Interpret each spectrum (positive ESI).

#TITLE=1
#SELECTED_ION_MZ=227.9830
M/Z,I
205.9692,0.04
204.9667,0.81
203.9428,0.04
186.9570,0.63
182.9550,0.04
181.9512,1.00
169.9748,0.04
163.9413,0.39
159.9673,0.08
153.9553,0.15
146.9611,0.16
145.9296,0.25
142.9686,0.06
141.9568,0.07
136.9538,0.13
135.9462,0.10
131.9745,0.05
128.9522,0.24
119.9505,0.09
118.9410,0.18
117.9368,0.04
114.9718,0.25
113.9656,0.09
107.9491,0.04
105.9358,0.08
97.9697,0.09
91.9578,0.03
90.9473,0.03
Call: Likely inorganic or metal-containing ion. Retention 10.4 min.

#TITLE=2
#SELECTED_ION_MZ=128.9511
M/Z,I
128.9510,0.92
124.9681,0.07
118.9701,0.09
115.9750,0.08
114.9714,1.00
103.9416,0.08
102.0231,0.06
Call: Ion formula probably C2H3Cl2O2+. This scan alone may not settle the call. Some main peaks are unassigned, so the spectrum may be mixed. Retention 10.4 min.

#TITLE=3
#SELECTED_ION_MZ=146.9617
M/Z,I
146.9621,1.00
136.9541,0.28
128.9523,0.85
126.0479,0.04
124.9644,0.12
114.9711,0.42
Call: Likely inorganic or metal-containing ion. Retention 10.4 min.

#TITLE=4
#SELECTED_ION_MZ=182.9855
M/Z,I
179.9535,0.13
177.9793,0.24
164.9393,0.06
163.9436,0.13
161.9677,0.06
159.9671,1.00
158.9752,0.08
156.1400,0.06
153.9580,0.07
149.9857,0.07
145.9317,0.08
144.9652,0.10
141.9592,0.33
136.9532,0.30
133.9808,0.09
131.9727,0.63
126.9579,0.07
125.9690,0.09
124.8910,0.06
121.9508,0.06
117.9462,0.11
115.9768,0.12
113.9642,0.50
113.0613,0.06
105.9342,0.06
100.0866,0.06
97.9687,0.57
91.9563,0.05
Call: Likely inorganic or metal-containing ion. Retention 10.4 min.

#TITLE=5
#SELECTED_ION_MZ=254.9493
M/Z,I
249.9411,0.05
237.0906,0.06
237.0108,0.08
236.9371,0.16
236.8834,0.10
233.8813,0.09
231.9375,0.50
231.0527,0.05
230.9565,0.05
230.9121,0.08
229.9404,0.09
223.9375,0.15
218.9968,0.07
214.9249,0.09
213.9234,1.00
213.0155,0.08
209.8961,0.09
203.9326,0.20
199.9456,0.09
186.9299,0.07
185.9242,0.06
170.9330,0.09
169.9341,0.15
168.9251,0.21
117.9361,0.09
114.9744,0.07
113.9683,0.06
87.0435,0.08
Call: Likely inorganic or metal-containing ion. Retention 10.5 min.

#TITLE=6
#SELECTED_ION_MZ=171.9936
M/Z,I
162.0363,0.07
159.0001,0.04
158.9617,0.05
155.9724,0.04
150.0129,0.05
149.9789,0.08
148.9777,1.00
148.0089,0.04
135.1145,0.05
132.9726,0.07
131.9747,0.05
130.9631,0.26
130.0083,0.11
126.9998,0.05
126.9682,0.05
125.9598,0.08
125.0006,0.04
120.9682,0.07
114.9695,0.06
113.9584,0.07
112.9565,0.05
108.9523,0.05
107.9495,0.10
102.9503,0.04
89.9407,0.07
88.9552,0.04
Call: Likely inorganic or metal-containing ion. Retention 10.5 min.

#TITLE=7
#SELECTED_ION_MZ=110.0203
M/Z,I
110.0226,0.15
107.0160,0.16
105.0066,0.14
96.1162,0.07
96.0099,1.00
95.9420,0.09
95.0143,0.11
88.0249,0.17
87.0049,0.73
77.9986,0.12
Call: Probably not a sample metabolite as such: magnesium adduct ion, MgC2H4N3O+. Retention 10.5 min.

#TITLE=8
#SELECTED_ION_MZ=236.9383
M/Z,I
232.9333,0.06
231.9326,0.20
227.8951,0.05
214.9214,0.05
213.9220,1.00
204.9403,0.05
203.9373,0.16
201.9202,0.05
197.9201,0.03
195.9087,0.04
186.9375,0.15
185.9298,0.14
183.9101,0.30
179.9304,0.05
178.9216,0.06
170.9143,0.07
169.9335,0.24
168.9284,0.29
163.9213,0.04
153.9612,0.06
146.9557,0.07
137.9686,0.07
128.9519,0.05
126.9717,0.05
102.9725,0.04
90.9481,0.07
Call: Likely inorganic or metal-containing ion. Retention 10.6 min.

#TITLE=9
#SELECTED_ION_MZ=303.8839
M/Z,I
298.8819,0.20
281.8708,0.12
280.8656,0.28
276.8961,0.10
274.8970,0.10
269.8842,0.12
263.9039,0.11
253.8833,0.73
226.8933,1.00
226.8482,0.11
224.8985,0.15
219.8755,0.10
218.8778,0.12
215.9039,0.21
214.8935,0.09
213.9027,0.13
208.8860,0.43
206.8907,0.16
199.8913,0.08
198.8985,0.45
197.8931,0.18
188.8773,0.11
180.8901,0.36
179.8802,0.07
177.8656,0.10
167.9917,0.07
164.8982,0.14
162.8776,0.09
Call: Ion formula probably C4H5Cl2KNO6S+. This scan alone may not settle the call. Retention 10.6 min.

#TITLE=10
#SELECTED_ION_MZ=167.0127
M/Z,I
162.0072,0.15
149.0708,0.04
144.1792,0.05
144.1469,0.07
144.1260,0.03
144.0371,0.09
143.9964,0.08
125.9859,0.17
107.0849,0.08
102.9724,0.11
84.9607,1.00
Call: Likely inorganic or metal-containing ion. Retention 10.7 min.

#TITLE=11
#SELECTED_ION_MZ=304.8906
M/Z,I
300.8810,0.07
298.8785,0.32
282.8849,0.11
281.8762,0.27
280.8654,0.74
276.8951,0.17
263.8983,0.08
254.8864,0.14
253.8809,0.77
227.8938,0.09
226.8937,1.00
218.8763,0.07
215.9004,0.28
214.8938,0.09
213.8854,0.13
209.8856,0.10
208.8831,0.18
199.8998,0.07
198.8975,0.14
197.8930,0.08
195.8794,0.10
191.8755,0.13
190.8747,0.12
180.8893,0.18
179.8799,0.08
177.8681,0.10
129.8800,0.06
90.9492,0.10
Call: Likely inorganic or metal-containing ion. Retention 10.7 min.

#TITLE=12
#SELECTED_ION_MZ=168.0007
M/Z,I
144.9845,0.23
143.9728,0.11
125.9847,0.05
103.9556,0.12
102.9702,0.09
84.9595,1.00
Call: Likely inorganic or metal-containing ion. Retention 10.8 min.

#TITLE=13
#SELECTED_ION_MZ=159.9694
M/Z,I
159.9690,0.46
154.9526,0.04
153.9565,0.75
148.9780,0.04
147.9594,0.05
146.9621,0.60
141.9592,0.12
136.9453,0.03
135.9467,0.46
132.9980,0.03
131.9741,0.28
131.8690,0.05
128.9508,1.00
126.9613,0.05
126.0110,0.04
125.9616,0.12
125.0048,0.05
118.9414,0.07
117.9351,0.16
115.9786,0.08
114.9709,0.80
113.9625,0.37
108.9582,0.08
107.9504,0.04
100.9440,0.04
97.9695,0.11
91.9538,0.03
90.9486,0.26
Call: Likely inorganic or metal-containing ion. Retention 10.9 min.

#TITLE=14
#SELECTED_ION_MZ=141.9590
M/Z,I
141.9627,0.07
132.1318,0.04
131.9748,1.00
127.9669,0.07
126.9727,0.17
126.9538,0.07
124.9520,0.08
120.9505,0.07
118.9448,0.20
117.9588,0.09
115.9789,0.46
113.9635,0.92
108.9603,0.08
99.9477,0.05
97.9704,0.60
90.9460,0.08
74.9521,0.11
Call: Likely inorganic or metal-containing ion. Retention 10.9 min.

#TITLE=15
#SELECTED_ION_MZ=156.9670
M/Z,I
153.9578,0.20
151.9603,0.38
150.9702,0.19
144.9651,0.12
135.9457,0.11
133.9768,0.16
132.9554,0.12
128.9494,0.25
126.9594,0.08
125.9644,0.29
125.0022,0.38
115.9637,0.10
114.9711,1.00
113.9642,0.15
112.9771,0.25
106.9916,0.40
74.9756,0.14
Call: Likely inorganic or metal-containing ion. Retention 10.9 min.

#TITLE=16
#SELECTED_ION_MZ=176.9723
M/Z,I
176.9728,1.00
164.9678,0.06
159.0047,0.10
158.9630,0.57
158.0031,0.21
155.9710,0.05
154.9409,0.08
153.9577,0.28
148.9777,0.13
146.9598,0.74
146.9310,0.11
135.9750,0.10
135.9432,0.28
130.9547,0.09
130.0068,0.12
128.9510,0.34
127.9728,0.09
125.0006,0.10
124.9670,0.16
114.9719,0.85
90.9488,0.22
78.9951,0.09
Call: Likely inorganic or metal-containing ion. Retention 10.9 min.

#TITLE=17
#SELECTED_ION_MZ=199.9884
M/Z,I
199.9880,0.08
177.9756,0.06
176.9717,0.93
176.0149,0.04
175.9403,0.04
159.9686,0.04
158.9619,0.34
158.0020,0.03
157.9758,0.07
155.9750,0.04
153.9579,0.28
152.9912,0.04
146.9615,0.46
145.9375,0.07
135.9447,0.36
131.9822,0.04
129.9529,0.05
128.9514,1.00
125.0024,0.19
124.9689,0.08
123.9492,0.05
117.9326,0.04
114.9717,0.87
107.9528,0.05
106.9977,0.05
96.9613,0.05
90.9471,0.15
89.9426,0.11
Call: Likely inorganic or metal-containing ion. Retention 10.9 min.

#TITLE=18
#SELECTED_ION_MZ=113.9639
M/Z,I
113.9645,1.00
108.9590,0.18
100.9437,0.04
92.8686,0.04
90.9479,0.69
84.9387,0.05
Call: Probably not a sample metabolite as such: iron adduct ion, FeC2H4NO+. Retention 11.0 min.

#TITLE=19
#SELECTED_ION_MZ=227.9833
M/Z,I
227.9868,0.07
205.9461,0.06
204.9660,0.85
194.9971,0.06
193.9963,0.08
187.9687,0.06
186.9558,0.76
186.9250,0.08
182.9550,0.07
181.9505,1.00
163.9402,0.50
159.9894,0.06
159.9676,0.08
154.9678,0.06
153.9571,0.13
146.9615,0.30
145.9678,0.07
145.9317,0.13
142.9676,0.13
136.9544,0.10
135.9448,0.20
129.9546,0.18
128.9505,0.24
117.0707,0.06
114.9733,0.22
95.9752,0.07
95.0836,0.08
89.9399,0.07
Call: Likely inorganic or metal-containing ion. Retention 11.0 min.

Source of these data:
Source: Homo sapiens
MS platform: maXis
Preparation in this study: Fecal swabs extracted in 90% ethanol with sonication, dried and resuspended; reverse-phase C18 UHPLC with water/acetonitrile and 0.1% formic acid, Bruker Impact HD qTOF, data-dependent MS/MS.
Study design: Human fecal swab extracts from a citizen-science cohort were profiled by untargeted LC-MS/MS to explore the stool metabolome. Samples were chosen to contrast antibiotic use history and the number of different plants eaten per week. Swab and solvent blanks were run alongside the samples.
Extract: 90% ethanol
Material: feces (swab extract)
Title: AMG 500 09202016
Keywords: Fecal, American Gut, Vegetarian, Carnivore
